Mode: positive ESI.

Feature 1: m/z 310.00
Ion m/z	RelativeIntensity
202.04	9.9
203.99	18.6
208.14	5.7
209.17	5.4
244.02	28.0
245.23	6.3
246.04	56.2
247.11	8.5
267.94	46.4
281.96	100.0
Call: Reads as inorganic or metal-containing ion. This scan alone may not settle the call. Estimated probability 0.78. Retention time: 133 s. CE 35.

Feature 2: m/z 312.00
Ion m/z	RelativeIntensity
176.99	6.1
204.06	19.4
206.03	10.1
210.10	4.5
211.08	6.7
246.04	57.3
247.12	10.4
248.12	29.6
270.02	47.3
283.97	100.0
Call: Reads as inorganic or metal-containing ion. This scan alone may not settle the call. Estimated probability 0.78. Retention time: 259 s. CE 35.

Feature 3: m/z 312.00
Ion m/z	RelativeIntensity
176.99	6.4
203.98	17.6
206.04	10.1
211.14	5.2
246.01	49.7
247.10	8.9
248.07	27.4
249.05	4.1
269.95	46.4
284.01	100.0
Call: Reads as inorganic or metal-containing ion. This scan alone may not settle the call. Estimated probability 0.78. Retention time: 231 s. CE 35.

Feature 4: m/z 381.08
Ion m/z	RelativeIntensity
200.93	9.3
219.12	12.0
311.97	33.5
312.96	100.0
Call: Reads as inorganic or metal-containing ion. Estimated probability 0.65. Retention time: 408 s. CE 35.

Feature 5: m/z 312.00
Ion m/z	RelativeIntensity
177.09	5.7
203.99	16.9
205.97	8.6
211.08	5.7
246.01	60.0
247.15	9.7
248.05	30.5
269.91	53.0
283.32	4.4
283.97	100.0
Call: Reads as inorganic or metal-containing ion. This scan alone may not settle the call. Estimated probability 0.78. Retention time: 133 s. CE 35.

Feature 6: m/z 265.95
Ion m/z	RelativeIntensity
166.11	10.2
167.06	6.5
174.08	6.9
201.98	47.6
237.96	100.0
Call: Reads as inorganic or metal-containing ion. Estimated probability 0.80. Retention time: 26 s. CE 35.

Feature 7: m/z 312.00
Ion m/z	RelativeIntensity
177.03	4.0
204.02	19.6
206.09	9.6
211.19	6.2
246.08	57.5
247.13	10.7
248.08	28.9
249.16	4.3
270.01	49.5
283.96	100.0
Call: Reads as inorganic or metal-containing ion. This scan alone may not settle the call. Estimated probability 0.78. Retention time: 78 s. CE 35.

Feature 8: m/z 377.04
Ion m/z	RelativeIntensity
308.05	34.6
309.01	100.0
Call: Reads as inorganic or metal-containing ion. This scan alone may not settle the call. Estimated probability 0.78. Retention time: 444 s. CE 35.

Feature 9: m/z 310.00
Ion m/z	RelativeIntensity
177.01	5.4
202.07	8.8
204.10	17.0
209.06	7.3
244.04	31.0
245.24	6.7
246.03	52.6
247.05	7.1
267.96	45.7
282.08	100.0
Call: Reads as inorganic or metal-containing ion. This scan alone may not settle the call. Estimated probability 0.78. Retention time: 350 s. CE 35.

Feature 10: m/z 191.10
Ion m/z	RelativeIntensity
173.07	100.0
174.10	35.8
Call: Tentative composition C7H15N2O4+. This scan alone may not settle the call. Retention time: 380 s. CE 35.

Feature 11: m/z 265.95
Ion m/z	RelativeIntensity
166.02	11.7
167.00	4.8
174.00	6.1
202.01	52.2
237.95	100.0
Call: Reads as inorganic or metal-containing ion. This scan alone may not settle the call. Estimated probability 0.78. Retention time: 50 s. CE 35.

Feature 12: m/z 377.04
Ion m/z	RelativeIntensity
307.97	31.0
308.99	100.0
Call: Reads as inorganic or metal-containing ion. This scan alone may not settle the call. Estimated probability 0.78. Retention time: 447 s. CE 35.

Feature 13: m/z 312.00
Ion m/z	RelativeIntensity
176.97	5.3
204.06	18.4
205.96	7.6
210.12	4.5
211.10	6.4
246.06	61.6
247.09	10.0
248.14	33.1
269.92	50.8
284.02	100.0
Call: Reads as inorganic or metal-containing ion. This scan alone may not settle the call. Estimated probability 0.78. Retention time: 202 s. CE 35.

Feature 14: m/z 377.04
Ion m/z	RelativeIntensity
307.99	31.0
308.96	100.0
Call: Reads as inorganic or metal-containing ion. This scan alone may not settle the call. Estimated probability 0.78. Retention time: 449 s. CE 35.

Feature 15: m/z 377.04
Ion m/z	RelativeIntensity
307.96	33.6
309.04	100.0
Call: Reads as inorganic or metal-containing ion. This scan alone may not settle the call. Estimated probability 0.78. Retention time: 450 s. CE 35.

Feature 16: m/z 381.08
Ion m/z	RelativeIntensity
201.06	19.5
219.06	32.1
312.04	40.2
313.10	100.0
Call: Reads as inorganic or metal-containing ion. This scan alone may not settle the call. Estimated probability 0.78. Retention time: 385 s. CE 35.

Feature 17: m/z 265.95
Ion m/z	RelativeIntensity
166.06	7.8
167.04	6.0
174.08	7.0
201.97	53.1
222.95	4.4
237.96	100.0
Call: Reads as inorganic or metal-containing ion. This scan alone may not settle the call. Estimated probability 0.78. Retention time: 80 s. CE 35.

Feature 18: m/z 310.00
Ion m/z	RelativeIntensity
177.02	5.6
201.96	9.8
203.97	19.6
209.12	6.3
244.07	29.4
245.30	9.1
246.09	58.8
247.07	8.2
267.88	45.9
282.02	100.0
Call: Reads as inorganic or metal-containing ion. This scan alone may not settle the call. Estimated probability 0.78. Retention time: 187 s. CE 35.

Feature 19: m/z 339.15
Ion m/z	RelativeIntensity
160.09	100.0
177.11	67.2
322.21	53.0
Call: The ion is C16H23N2O6+. This scan alone may not settle the call. Retention time: 443 s. CE 35.

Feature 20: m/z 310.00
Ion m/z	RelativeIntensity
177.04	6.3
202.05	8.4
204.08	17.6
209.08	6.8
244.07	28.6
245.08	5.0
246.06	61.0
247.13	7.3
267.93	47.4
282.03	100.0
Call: Reads as inorganic or metal-containing ion. This scan alone may not settle the call. Estimated probability 0.78. Retention time: 96 s. CE 35.

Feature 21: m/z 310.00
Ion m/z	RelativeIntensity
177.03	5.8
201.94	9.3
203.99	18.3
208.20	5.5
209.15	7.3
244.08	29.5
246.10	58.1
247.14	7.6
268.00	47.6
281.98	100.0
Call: Reads as inorganic or metal-containing ion. This scan alone may not settle the call. Estimated probability 0.78. Retention time: 224 s. CE 35.

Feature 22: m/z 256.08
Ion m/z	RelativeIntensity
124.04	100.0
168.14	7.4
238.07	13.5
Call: Tentative composition C11H14NO6+. This scan alone may not settle the call. Estimated probability 0.84. Retention time: 417 s. CE 35.

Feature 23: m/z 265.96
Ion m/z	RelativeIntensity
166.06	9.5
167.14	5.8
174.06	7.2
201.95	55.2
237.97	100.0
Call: Reads as inorganic or metal-containing ion. This scan alone may not settle the call. Estimated probability 0.78. Retention time: 132 s. CE 35.

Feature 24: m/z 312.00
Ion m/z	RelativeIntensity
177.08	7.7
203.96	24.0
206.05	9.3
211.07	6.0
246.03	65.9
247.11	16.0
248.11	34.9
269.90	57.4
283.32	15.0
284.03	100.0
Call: Reads as inorganic or metal-containing ion. This scan alone may not settle the call. Estimated probability 0.78. Retention time: 342 s. CE 35.

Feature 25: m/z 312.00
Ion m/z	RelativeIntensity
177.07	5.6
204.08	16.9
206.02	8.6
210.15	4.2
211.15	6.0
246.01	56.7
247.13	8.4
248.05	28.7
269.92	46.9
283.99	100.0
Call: Reads as inorganic or metal-containing ion. This scan alone may not settle the call. Estimated probability 0.78. Retention time: 312 s. CE 35.

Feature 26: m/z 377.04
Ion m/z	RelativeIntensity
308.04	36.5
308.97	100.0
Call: Reads as inorganic or metal-containing ion. This scan alone may not settle the call. Estimated probability 0.78. Retention time: 445 s. CE 35.

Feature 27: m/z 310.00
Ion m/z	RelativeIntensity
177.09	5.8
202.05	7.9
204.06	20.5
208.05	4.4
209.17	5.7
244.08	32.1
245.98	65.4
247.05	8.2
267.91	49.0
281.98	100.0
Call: Reads as inorganic or metal-containing ion. This scan alone may not settle the call. Estimated probability 0.78. Retention time: 27 s. CE 35.

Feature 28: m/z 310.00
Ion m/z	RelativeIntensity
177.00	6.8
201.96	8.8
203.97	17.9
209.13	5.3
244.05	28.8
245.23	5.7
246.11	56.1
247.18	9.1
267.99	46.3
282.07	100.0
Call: Reads as inorganic or metal-containing ion. This scan alone may not settle the call. Estimated probability 0.78. Retention time: 248 s. CE 35.

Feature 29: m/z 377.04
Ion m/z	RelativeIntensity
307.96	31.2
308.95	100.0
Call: Reads as inorganic or metal-containing ion. This scan alone may not settle the call. Estimated probability 0.78. Retention time: 452 s. CE 35.

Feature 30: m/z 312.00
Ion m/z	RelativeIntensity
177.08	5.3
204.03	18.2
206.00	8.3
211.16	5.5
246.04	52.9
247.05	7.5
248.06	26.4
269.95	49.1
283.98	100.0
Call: Reads as inorganic or metal-containing ion. Estimated probability 0.80. Retention time: 26 s. CE 35.

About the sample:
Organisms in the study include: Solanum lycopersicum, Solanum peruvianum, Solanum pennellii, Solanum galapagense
Instrument: LTQ-FT (Thermo Fisher Scientific)
Sample metadata: cultivar: LA0716; tissue: fruit; organism: Solanum pennellii
Study: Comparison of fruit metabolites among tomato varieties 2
